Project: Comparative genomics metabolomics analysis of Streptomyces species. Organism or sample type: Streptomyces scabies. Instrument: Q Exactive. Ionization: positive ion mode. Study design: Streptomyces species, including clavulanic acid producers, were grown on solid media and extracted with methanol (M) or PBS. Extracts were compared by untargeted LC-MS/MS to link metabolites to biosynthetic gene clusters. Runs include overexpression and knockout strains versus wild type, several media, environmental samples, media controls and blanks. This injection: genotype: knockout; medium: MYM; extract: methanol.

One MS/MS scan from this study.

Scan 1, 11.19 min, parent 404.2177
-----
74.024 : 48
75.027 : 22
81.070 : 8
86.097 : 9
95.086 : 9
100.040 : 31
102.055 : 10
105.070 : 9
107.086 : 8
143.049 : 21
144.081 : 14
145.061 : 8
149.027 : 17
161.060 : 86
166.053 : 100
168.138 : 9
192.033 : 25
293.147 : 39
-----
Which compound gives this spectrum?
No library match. Tentative formulas, best first: C21H30N3O5+ (score 0.58, explains 88%). The first would be C21H29N3O5 as [M+H]+. By mass alone: 168.138 C10H18NO+, 144.081 C10H10N+, 102.055 C4H8NO2+, 100.040 C4H6NO2+, 74.024 C2H4NO2+.
